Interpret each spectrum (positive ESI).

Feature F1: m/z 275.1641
strong (>30%): 95.0492 [C6H7O+] 121.1012 257.0810
medium (5-30%): 95.0856 [C7H11+] 119.0856 [C9H11+] 123.0441 [C7H7O2+] 125.0598 [C7H9O2+] 134.0964 145.1013 [C11H13+] 155.0704 [C8H11O3+] 171.1168 [C13H15+] 183.1170 [C14H15+ loss of C3H8O3] 197.1327 [C15H17+ loss of C2H6O3] 201.0912 [C13H13O2+ loss of C4H10O] 215.1432 [C15H19O+ loss of C2H4O2] 225.1276 [C16H17O+ loss of CH6O2] 229.0861 239.0702 243.1382 [C16H19O2+ loss of CH4O] 257.1537 [C17H21O2+ loss of H2O] 258.0844 275.1665 [C17H23O3+ precursor]
-> Composition C17H23O3+; not identified further. tR 263 s.

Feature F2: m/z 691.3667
strong (>30%): 196.0945 [C8H15NNaO3+] 357.1783
medium (5-30%): 202.0838 [C10H13NNaO2+] 358.1815
weak (<5%): 156.0784 197.0979
-> Tentative composition C36H52N4NaO8+. Likely class: Carboxylic acids and derivatives. tR 264 s.

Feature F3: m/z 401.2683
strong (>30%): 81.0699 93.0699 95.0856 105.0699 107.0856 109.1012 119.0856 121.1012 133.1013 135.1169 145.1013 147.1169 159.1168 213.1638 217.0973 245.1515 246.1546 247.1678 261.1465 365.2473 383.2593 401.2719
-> Precursor loses 2 H2O to 365.2473. By mass alone: 159.1168 C12H15+, 147.1169 C11H15+, 145.1013 C11H13+, 135.1169 C10H15+, 133.1013 C10H13+, 119.0856 C9H11+, 109.1012 C8H13+, 107.0856 C8H11+, 105.0699 C8H9+, 95.0856 C7H11+, 93.0699 C7H9+, 81.0699 C6H9+. No confident formula. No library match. tR 266 s.

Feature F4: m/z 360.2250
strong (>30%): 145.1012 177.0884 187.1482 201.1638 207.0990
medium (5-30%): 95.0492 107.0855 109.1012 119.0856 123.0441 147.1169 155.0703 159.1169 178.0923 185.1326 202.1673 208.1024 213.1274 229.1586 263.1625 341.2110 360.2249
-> Composition C22H31O4+; not identified further. Likely class: Prenol lipids. What was isolated is the M+1 isotope of that ion. tR 266 s.

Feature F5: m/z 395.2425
strong (>30%): 81.0700 [C6H9+] 95.0492 [C6H7O+] 107.0856 [C8H11+] 109.1013 [C8H13+] 119.0856 [C9H11+] 121.1013 123.0441 [C7H7O2+] 125.0961 [C8H13O+] 133.1013 [C10H13+] 143.1066 [C8H15O2+] 145.1013 [C11H13+] 187.1483 [C14H19+] 235.1323 [C14H19O3+] 287.1639 305.1750 [C18H25O4+ loss of C4H10O2] 327.1956 [C21H27O3+ loss of CH8O3] 330.9900 349.0005 354.0058 359.2225 [C22H31O4+ loss of 2 H2O] 377.2332 [C22H33O5+ loss of H2O] 395.2430 [C22H35O6+ precursor]
-> Likely formula C22H34O6 ([M+H]+, ion C22H35O6+). A better scan would help confirm this. tR 266 s.

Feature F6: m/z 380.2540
strong (>30%): 123.0441 [C7H7O2+] 134.0965 [C9H12N+] 180.1020 [C10H14NO2+]
medium (5-30%): 81.0700 [C6H9+] 95.0492 [C6H7O+] 95.0856 [C7H11+] 107.0857 [C8H11+] 109.1013 [C8H13+] 119.0857 [C9H11+] 121.1012 133.1013 [C10H13+] 145.1014 [C11H13+] 147.1170 [C11H15+] 155.0703 [C8H11O3+] 159.1169 [C12H15+] 187.1485 [C14H19+] 189.1643 [C14H21+] 327.1955 345.2056 361.2372 [C20H31N3O3+•] 363.2158 380.2502 [C20H34N3O4+ precursor]
-> Tentative composition C20H34N3O4+. tR 267 s.

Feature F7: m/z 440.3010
strong (>30%): 85.0648 [C5H9O+] 113.0598 [C6H9O2+] 119.0856 [C9H11+] 145.1013 [C11H13+] 187.1483 [C14H19+] 201.1640 [C15H21+] 229.1588 [C16H21O+] 281.1540 327.1952 [C21H27O3+] 359.2217 [C22H31O4+ loss of C2H11NO2] 399.2150 405.2418 423.2524
medium (5-30%): 95.0856 [C7H11+] 109.1012 [C8H13+] 123.0805 [C8H11O+] 128.0707 143.0856 [C11H11+] 159.1169 [C12H15+] 263.1429 309.1844 [C21H25O2+] 341.2109 [C22H29O3+ loss of C2H13NO3]
-> Composition C24H42NO6+; not identified further. A better scan would help confirm this. tR 267 s.

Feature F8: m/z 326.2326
strong (>30%): 149.1326 [C11H17+]
medium (5-30%): 79.0543 [C6H7+] 81.0700 [C6H9+] 86.0965 [C5H12N+] 93.0700 [C7H9+] 95.0856 [C7H11+] 107.0856 [C8H11+] 121.1013 145.1013 [C11H13+] 150.1359 168.1021 [C9H14NO2+] 187.1482 195.1381 [C12H19O2+] 309.0871 309.1859
weak (<5%): 67.0544 [C5H7+] 95.0492 [C6H7O+] 109.1013 119.0857 123.0441 [C7H7O2+] 132.1021 [C6H14NO2+] 326.2332 [C18H32NO4+ precursor]
-> Likely formula C18H31NO4 ([M+H]+, ion C18H32NO4+). tR 267 s.
Candidates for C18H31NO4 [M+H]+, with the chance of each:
- N-<9,10-dihydrojasmonoyl>-(S)-isoleucine, CCCCCC1C(=O)CCC1CC(=O)NC(C(=O)O)C(C)CC: 0.18
- none of these: 0.82

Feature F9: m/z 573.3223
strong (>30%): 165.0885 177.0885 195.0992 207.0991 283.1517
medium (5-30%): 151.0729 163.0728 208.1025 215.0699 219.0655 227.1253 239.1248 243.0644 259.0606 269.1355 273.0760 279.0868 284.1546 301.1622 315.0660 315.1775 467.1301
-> No confident formula. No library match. tR 268 s.

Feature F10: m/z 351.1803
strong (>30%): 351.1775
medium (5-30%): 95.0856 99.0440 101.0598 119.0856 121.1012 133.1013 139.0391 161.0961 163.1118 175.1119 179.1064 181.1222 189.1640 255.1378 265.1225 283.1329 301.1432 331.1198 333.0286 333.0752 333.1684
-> By mass alone: 163.1118 C11H15O+, 139.0391 C7H7O3+, 133.1013 C10H13+, 119.0856 C9H11+, 101.0598 C5H9O2+, 99.0440 C5H7O2+, 95.0856 C7H11+. No confident formula. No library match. tR 269 s.

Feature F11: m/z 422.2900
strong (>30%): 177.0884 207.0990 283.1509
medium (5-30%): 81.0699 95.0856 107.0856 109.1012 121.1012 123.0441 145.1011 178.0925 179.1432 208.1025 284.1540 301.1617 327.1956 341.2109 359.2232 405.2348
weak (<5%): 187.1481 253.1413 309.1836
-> Tentative composition C24H40NO5+. Another ion of the same compound would help confirm this. Some main peaks are unassigned, so the spectrum may be mixed. tR 269 s.

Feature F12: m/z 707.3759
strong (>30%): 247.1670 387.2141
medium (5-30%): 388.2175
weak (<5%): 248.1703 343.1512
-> Ranked ion formulas (unconfirmed): C39H56NaO10+ (score 0.53, explains 94%). Top candidate: [M+Na]+ of C39H56O10. Under C39H56NaO10+: fragments: 387.2141 C21H32NaO5+, 247.1670 C14H24NaO2+. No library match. tR 270 s.

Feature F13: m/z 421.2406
strong (>30%): 177.0884 [C7H9N6+] 207.0990 [C8H11N6O+] 283.1515
medium (5-30%): 208.1024 253.1410 301.1619 [C11H21N6O4+] 329.1932 [C13H25N6O4+ loss of C3H8O3]
weak (<5%): 178.0925 179.1431 [C12H19O+] 284.1541 359.2033
-> [M+H]+ of C16H32N6O7, probably COCOCN(COC)c1nc(N(COC)COC)nc(N(COC)COC)n1. tR 271 s.
Candidates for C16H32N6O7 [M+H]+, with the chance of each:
- COCOCN(COC)c1nc(N(COC)COC)nc(N(COC)COC)n1: 0.76
- none of these: 0.24

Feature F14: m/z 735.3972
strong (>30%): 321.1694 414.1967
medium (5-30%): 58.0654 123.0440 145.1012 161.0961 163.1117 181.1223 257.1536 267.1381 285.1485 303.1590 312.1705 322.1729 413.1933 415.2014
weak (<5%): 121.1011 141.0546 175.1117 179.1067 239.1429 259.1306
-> By mass alone: 163.1117 C11H15O+, 145.1012 C11H13+, 123.0440 C7H7O2+, 58.0654 C3H8N+. No confident formula. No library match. tR 272 s.

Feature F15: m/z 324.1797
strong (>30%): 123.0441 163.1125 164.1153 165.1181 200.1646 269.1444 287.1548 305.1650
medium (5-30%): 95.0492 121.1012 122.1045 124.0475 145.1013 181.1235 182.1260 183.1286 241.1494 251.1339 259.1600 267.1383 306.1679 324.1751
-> By mass alone: 145.1013 C11H13+, 123.0441 C7H7O2+, 95.0492 C6H7O+. No confident formula. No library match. tR 273 s.

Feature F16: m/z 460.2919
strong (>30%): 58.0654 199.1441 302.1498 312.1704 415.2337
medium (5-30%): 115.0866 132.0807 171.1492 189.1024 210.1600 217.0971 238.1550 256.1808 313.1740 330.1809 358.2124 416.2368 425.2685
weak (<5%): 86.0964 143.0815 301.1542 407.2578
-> Precursor loses C2H7N to 415.2337. By mass alone: 171.1492 C9H19N2O+, 132.0807 C9H10N+, 115.0866 C5H11N2O+, 58.0654 C3H8N+. Ranked ion formulas (unconfirmed): C24H38N5O4+ (score 0.31, explains 93%). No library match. tR 273 s.

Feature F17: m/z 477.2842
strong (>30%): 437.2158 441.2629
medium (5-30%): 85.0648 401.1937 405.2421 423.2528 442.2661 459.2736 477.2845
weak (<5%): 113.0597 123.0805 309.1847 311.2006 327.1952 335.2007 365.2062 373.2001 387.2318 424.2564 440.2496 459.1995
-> Composition C27H41O7+; not identified further. Some main peaks are unassigned, so the spectrum may be mixed. tR 274 s.

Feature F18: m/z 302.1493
strong (>30%): 58.0654 [C3H8N+] 189.1021 [C11H13N2O+] 217.0970 [C12H13N2O2+ loss of C4H7NO]
medium (5-30%): 132.0807 [C9H10N+] 146.0963 [C10H12N+] 302.1503 [C16H20N3O3+ precursor]
weak (<5%): 69.0699 91.0540 178.0862 190.1056 218.1003
-> Likely formula C16H19N3O3 ([M+H]+, ion C16H20N3O3+). tR 274 s.
Candidates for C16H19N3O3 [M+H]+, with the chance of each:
- CC1C(=O)N(C)C(=Cc2ccccc2)C(=O)NCC(=O)N1C (in silico): 0.15
- none of these: 0.85

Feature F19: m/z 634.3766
strong (>30%): 634.3780 [C30H53N5NaO8+ precursor]
medium (5-30%): 100.1121 [C6H14N+] 212.1283 [C11H18NO3+] 319.1987 378.2361 426.2187 426.7199 427.2190 [C19H31N4O7+] 559.3467 [C28H48N4NaO6+ loss of C2H5NO2]
weak (<5%): 58.0655 [C3H8N+] 70.0652 [C4H8N+] 184.1333 [C10H18NO2+] 264.1680 [C12H23N3NaO2+] 271.0058 312.1704 [C18H22N3O2+] 365.2049 [C17H30N2NaO5+] 376.2213 [C18H31N3NaO4+] 379.2411 427.7196 430.3035 474.2927 520.3110 [C24H43N5NaO6+]
-> Likely formula C30H53N5O8 ([M+Na]+, ion C30H53N5NaO8+). tR 274 s.

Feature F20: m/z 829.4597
strong (>30%): 58.0654 [C3H8N+] 199.1442 [C10H19N2O2+] 312.1705 [C18H22N3O2+] 415.2348
medium (5-30%): 171.1492 [C9H19N2O+] 189.1023 [C11H13N2O+] 217.0971 [C12H13N2O2+] 238.1551 [C12H20N3O2+] 256.1810 [C16H22N3+] 302.1499 [C16H20N3O3+] 330.1811 [C18H24N3O3+] 358.2124 [C20H28N3O3+] 416.2380
weak (<5%): 86.0964 [C5H12N+] 115.0867 132.0808 [C9H10N+] 188.0709 210.1601 284.1758 301.1548 313.1742 437.2159
-> Tentative composition C44H61N8O8+. tR 275 s.

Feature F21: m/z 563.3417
strong (>30%): 365.2044 460.2781 [C23H39N3NaO5+] 478.2885 [C23H41N3NaO6+ loss of C4H7NO] 563.3413 [C27H48N4NaO7+ precursor]
medium (5-30%): 86.0964 [C5H12N+] 100.1121 [C6H14N+] 212.1282 [C11H18NO3+] 251.1367 [C11H20N2NaO3+] 252.1205 [C11H19NNaO4+] 351.1888 362.2050 [C17H29N3NaO4+] 366.2077 416.2883 [C22H39N3NaO3+] 461.2814 474.2940 [C24H41N3NaO5+ loss of C3H7NO2]
weak (<5%): 184.1332 [C10H18NO2+] 234.1102 [C11H17NNaO3+] 311.0906 319.1991 [C16H28N2NaO3+] 376.2209 430.3046 479.2918
-> Likely formula C27H48N4O7 ([M+Na]+, ion C27H48N4NaO7+). tR 276 s.

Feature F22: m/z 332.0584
strong (>30%): 314.0481 [C16H12NO4S+ loss of H2O] 332.0585 [C16H14NO5S+ precursor]
medium (5-30%): 134.0965 315.0511
weak (<5%): 86.0964 203.0400 299.0246
-> Tentative composition C16H14NO5S+. tR 277 s.
Candidates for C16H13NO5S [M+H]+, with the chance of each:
- Altenusinoide B, COc1cc(O)c(C(=O)O)c(-c2cc(O)c3ncsc3c2C)c1: 0.17
- Altenusinoide A, COc1cc(O)c(C(=O)O)c(-c2c(C)cc(O)c3ncsc23)c1: 0.10
- none of these: 0.73

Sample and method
Organism: Alternaria
MS platform: Q Exactive
Sample metadata: material: fungal culture extract; method: C18 reverse phase, positive ESI, Q Exactive; time: 3 weeks; extract: ethyl acetate
Data set: Chemical and Genetic Fungal Diversity
Keywords: LCMS, ALTERNARIA
